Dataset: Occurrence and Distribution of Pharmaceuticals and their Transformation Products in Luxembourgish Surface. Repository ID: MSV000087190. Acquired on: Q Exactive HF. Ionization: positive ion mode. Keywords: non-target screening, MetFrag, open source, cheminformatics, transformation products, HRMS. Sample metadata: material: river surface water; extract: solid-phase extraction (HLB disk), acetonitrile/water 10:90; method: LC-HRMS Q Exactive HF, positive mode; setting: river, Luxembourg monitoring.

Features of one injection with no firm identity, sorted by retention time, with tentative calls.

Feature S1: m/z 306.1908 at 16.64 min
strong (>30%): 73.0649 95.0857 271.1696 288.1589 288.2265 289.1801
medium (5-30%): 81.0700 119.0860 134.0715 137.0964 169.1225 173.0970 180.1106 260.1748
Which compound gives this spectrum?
Low-mass fragments fit 169.1225 C10H17O2+, 137.0964 C9H13O+, 134.0715 C7H8N3+, 119.0860 C9H11+, 95.0857 C7H11+, 81.0700 C6H9+, 73.0649 C4H9O+.

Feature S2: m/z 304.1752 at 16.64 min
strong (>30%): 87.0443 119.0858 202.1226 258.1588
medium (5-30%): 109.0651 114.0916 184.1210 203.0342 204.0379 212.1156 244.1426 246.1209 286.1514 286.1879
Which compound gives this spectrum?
Best ion formula, uncertain: C14H26NO6+. This scan alone may not settle the call. (p = 0.75).
Peaks:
- 87.0443: C4H7O2+
- 109.0651: C7H9O+ (C7H17NO5 lost)
- 119.0858: C9H11+ (C5H15NO6 lost)
- 202.1226: C13H16NO+ (CH10O5 lost)

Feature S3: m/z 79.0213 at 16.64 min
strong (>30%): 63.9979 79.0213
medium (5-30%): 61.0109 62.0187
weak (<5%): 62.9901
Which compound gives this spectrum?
C2H6OS, seen as [M+H]+; assigned to Dimethyl sulfoxide, C[S+](C)[O-]. (p = 0.90).
Peaks:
- 61.0109: C2H5S+ (H2O lost)
- 79.0213: C2H7OS+ precursor
Chance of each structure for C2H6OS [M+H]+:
- Dimethyl sulfoxide, C[S+](C)[O-] (0.90)
- something else (0.10)

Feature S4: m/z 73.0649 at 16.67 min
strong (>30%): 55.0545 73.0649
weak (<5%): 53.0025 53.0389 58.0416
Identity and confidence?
Likely formula C4H8O ([M+H]+, ion C4H9O+). Class: Organooxygen compounds. (p = 0.95).
Peaks:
- 55.0545: C4H7+ (H2O lost)
- 73.0649: C4H9O+ precursor
Chance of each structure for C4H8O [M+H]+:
- Butanone, CCC(C)=O (0.47)
- 2-methylpropanal, CC(C)C=O (0.11)
- something else (0.42)

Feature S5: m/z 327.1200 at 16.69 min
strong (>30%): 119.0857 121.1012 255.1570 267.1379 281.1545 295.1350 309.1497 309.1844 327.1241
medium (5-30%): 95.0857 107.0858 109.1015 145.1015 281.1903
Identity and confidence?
Low-mass fragments fit 145.1015 C11H13+, 121.1012 C9H13+, 119.0857 C9H11+, 109.1015 C8H13+, 107.0858 C8H11+, 95.0857 C7H11+.

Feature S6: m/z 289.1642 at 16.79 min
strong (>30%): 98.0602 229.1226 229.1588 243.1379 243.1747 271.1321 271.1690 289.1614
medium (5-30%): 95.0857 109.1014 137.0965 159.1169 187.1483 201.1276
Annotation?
Best ion formula, uncertain: C14H25O6+. This ion alone may not settle the call.

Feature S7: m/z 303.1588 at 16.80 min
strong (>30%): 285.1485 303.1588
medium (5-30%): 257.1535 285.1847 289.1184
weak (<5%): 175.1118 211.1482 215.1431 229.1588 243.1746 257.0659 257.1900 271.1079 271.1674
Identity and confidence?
Probably not a sample metabolite as such: calcium adduct ion, CaC12H27N2O4+. (p = 0.53)

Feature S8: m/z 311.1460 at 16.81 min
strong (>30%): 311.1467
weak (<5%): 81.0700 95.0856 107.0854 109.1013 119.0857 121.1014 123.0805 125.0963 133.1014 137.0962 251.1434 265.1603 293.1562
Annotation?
Best ion formula, uncertain: C14H24NaO6+. This spectrum alone may not be enough to confirm it. (p = 0.58).
Peaks:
- 81.0700: C6H9+
- 95.0856: C7H11+
- 107.0854: C8H11+
- 109.1013: C8H13+
- 119.0857: C9H11+ (C5H13NaO6 lost)
- 121.1014: C9H13+ (C5H11NaO6 lost)
- 123.0805: C8H11O+ (C6H13NaO5 lost)
- 125.0963: C8H13O+ (C6H11NaO5 lost)
- 133.1014: C10H13+ (C4H11NaO6 lost)
- 137.0962: C9H13O+ (C5H11NaO5 lost)
- 311.1467: C14H24NaO6+ precursor

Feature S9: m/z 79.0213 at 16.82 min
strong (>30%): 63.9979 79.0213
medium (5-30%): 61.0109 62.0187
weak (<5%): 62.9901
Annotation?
C2H6OS, seen as [M+H]+; assigned to Dimethyl sulfoxide, C[S+](C)[O-]. (p = 0.90).
Peaks:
- 61.0109: C2H5S+ (H2O lost)
- 79.0213: C2H7OS+ precursor
Chance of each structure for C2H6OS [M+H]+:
- Dimethyl sulfoxide, C[S+](C)[O-] (0.90)
- something else (0.10)

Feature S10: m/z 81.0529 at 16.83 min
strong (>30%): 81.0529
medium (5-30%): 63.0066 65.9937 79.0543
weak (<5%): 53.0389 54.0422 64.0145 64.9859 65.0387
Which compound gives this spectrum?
Best ion formula, uncertain: C5H6N+. What was isolated is the M+1 isotope of that ion.

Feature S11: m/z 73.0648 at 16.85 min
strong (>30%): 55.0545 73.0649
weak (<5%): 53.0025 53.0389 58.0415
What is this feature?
Likely formula C4H8O ([M+H]+, ion C4H9O+). (p = 0.95).
Peaks:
- 55.0545: C4H7+ (H2O lost)
- 73.0649: C4H9O+ precursor
Chance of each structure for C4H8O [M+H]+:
- Butanone, CCC(C)=O (0.47)
- 2-methylpropanal, CC(C)C=O (0.11)
- something else (0.42)

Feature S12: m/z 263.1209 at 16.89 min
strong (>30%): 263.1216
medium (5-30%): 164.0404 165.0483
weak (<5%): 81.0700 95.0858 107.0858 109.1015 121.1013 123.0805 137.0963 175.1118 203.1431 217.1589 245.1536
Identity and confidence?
Ranked ion formulas (unconfirmed): C14H19N2OS+ (score 0.51, explains 83%). If C14H19N2OS+: assigned ions: 203.1431 C14H19O+, 175.1118 C12H15O+, 165.0483 C8H9N2S+, 137.0963 C9H13O+, 123.0805 C8H11O+, 121.1013 C9H13+, 109.1015 C8H13+, 107.0858 C8H11+, 95.0858 C7H11+, 81.0700 C6H9+.

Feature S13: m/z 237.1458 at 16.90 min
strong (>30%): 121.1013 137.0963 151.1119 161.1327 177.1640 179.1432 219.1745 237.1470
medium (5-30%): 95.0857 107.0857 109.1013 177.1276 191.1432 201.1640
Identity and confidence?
Best ion formula, uncertain: C12H22NaO3+. This spectrum alone may not be enough to confirm it. (p = 0.77).
Peaks:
- 95.0857: C7H11+ (C5H11NaO3 lost)
- 107.0857: C8H11+ (C4H11NaO3 lost)
- 109.1013: C8H13+ (C4H9NaO3 lost)
- 121.1013: C9H13+ (C3H9NaO3 lost)
- 137.0963: C9H13O+ (C3H9NaO2 lost)
- 151.1119: C10H15O+ (C2H7NaO2 lost)
- 161.1327: C12H17+ (H5NaO3 lost)
- 177.1276: C12H17O+ (H5NaO2 lost)
- 179.1432: C12H19O+ (H3NaO2 lost)
- 237.1470: C12H22NaO3+ precursor

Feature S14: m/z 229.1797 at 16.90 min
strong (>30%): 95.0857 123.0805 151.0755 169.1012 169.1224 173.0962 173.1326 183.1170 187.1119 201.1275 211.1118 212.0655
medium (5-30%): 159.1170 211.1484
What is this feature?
Best ion formula, uncertain: C13H25O3+.

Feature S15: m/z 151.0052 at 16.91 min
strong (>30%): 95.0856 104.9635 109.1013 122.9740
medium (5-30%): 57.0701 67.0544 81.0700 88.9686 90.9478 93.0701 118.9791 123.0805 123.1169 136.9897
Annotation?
Reads as inorganic or metal-containing ion. (p = 0.80)

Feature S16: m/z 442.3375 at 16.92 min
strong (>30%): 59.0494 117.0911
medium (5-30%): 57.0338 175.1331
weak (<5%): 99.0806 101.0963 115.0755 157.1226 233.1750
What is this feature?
[M+NH4]+ of C21H44O8, probably PPG (7), CC(O)COC(C)COC(C)COC(C)COC(C)COC(C)COC(C)CO. Class: Organooxygen compounds. (p = 0.86).
Peaks:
- 57.0338: C3H5O+
- 59.0494: C3H7O+
- 117.0911: C6H13O2+
- 175.1331: C9H19O3+
Chance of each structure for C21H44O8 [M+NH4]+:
- PPG (7), CC(O)COC(C)COC(C)COC(C)COC(C)COC(C)COC(C)CO (0.86)
- CC(O)COCC(C)OCC(C)OCC(C)OCC(C)OCC(C)OCC(C)O (0.03)
- something else (0.11)

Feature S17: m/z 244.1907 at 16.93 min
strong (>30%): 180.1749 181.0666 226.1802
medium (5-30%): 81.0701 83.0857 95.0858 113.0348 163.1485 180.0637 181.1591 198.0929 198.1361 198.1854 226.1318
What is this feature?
[M+H]+ of C13H25NO3; probably N-Undecanoylglycine, CCCCCCCCCCC(=O)NCC(=O)O or a near isomer. (p = 0.79).
Peaks:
- 81.0701: C6H9+ (C7H17NO3 lost)
- 83.0857: C6H11+ (C7H15NO3 lost)
- 95.0858: C7H11+ (C6H15NO3 lost)
- 163.1485: C12H19+ (CH7NO3 lost)
- 180.1749: C12H22N+ (CH2O2 + H2O lost)
- 181.1591: C12H21O+ (CH5NO2 lost)
- 198.1854: C12H24NO+ (CH2O2 lost)
- 226.1802: C13H24NO2+ (H2O lost)
Chance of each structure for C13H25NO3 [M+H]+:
- N-Undecanoylglycine, CCCCCCCCCCC(=O)NCC(=O)O (0.79)
- something else (0.21)

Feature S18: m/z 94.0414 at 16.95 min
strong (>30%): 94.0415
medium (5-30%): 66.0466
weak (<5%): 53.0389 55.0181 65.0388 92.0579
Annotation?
Precursor loses CO to 66.0466. Low-mass fragments fit 65.0388 C5H5+, 53.0389 C4H5+.

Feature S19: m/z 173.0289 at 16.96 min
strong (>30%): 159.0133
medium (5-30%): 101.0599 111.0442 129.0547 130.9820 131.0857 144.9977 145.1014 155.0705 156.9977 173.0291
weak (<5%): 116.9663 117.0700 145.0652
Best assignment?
Precursor loses C2H4 to 144.9977. Low-mass fragments fit 111.0442 C6H7O2+.

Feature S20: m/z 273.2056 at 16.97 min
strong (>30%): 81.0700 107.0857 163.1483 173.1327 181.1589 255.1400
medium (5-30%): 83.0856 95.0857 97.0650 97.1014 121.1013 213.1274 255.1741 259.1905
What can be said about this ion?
Likely formula C15H28O4 ([M+H]+, ion C15H29O4+). This scan alone may not settle the call. (p = 0.74).
Peaks:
- 81.0700: C6H9+ (C9H20O4 lost)
- 83.0856: C6H11+ (C9H18O4 lost)
- 95.0857: C7H11+ (C8H18O4 lost)
- 97.0650: C6H9O+ (C9H20O3 lost)
- 97.1014: C7H13+ (C8H16O4 lost)
- 107.0857: C8H11+ (C7H18O4 lost)
- 121.1013: C9H13+ (C6H16O4 lost)
- 163.1483: C12H19+ (C3H10O4 lost)
- 173.1327: C13H17+ (C2H12O4 lost)
- 181.1589: C12H21O+ (C3H8O3 lost)
- 259.1905: C14H27O4+ (CH2 lost)
Chance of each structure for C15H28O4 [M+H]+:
- Dimethyl brassylate, COC(=O)CCCCCCCCCCCC(=O)OC (0.10)
- something else (0.90)

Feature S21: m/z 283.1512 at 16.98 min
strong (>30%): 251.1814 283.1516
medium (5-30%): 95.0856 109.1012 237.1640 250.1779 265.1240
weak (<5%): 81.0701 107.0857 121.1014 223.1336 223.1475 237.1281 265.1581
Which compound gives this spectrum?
Low-mass fragments fit 121.1014 C9H13+, 109.1012 C8H13+, 107.0857 C8H11+, 95.0856 C7H11+, 81.0701 C6H9+.

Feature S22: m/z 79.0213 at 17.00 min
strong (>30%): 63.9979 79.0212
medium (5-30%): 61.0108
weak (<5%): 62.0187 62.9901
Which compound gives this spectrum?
C2H6OS, seen as [M+H]+; assigned to Dimethyl sulfoxide, C[S+](C)[O-]. (p = 0.90).
Peaks:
- 61.0108: C2H5S+ (H2O lost)
- 79.0212: C2H7OS+ precursor
Chance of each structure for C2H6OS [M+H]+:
- Dimethyl sulfoxide, C[S+](C)[O-] (0.90)
- something else (0.10)

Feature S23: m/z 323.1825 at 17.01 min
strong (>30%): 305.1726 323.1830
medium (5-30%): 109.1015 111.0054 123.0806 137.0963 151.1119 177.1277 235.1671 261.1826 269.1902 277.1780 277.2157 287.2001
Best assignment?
Best ion formula, uncertain: C16H28NaO5+. This ion alone may not settle the call. (p = 0.82).
Peaks:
- 109.1015: C8H13+
- 111.0054: C3H4NaO3+
- 123.0806: C8H11O+
- 137.0963: C9H13O+ (C7H15NaO4 lost)
- 151.1119: C10H15O+ (C6H13NaO4 lost)
- 177.1277: C12H17O+ (C4H11NaO4 lost)
- 235.1671: C13H24NaO2+ (C3H4O3 lost)
- 261.1826: C15H26NaO2+ (CH2O3 lost)
- 277.1780: C15H26NaO3+ (CH2O2 lost)
- 305.1726: C16H26NaO4+ (H2O lost)
- 323.1830: C16H28NaO5+ precursor

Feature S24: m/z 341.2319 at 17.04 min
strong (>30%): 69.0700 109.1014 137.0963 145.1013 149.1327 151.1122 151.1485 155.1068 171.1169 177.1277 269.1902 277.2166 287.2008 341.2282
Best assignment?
Likely formula C19H32O5 ([M+H]+, ion C19H33O5+). (p = 0.77).
Peaks:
- 69.0700: C5H9+
- 109.1014: C8H13+
- 137.0963: C9H13O+
- 145.1013: C11H13+ (C8H20O5 lost)
- 149.1327: C11H17+ (C8H16O5 lost)
- 151.1122: C10H15O+ (C9H18O4 lost)
- 151.1485: C11H19+ (C8H14O5 lost)
- 155.1068: C9H15O2+ (C10H18O3 lost)
- 171.1169: C13H15+ (C6H18O5 lost)
- 177.1277: C12H17O+ (C7H16O4 lost)
- 269.1902: C19H25O+ (H8O4 lost)
- 277.2166: C18H29O2+ (CH2O2 + H2O lost)
- 287.2008: C19H27O2+ (3 H2O lost)

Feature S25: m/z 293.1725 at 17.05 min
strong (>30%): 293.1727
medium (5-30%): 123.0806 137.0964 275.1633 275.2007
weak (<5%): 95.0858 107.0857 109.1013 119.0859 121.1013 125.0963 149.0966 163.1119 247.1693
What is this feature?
Likely formula C15H26O4 ([M+Na]+, ion C15H26NaO4+). (p = 0.77).
Peaks:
- 95.0858: C7H11+ (C8H15NaO4 lost)
- 107.0857: C8H11+ (C7H15NaO4 lost)
- 109.1013: C8H13+ (C7H13NaO4 lost)
- 119.0859: C9H11+ (C6H15NaO4 lost)
- 121.1013: C9H13+ (C6H13NaO4 lost)
- 123.0806: C8H11O+ (C7H15NaO3 lost)
- 125.0963: C8H13O+ (C7H13NaO3 lost)
- 137.0964: C9H13O+ (C6H13NaO3 lost)
- 149.0966: C10H13O+ (C5H13NaO3 lost)
- 163.1119: C11H15O+ (C4H11NaO3 lost)
- 275.1633: C15H24NaO3+ (H2O lost)
- 293.1727: C15H26NaO4+ precursor

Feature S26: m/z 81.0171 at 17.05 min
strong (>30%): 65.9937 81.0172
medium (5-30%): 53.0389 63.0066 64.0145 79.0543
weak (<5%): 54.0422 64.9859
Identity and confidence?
Precursor loses H2O to 63.0066.

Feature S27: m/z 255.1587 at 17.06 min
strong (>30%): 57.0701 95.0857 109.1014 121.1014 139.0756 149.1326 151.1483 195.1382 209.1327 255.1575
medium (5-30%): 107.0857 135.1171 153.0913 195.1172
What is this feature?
Best ion formula, uncertain: C14H23O4+. (p = 0.71).
Peaks:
- 57.0701: C4H9+ (C10H14O4 lost)
- 95.0857: C7H11+ (C7H12O4 lost)
- 107.0857: C8H11+ (C6H12O4 lost)
- 109.1014: C8H13+ (C6H10O4 lost)
- 121.1014: C9H13+ (C5H10O4 lost)
- 135.1171: C10H15+ (C4H8O4 lost)
- 139.0756: C8H11O2+ (C6H12O2 lost)
- 149.1326: C11H17+ (C3H6O4 lost)
- 151.1483: C11H19+ (C3H4O4 lost)
- 153.0913: C9H13O2+ (C5H10O2 lost)
- 195.1382: C12H19O2+ (C2H4O2 lost)
- 255.1575: C14H23O4+ precursor

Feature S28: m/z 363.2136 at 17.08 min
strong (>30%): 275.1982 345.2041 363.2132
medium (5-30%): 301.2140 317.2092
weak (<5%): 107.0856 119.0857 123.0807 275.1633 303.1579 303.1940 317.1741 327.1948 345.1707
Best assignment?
Likely formula C19H32O5 ([M+Na]+, ion C19H32NaO5+). (p = 0.77).
Peaks:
- 275.1982: C16H28NaO2+ (C3H4O3 lost)
- 301.2140: C18H30NaO2+ (CH2O3 lost)
- 317.2092: C18H30NaO3+ (CH2O2 lost)
- 345.2041: C19H30NaO4+ (H2O lost)
- 363.2132: C19H32NaO5+ precursor

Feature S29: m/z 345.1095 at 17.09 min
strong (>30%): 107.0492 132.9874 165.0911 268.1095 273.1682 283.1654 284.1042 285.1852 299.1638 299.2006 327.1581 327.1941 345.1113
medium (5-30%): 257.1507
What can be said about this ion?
Unassigned.
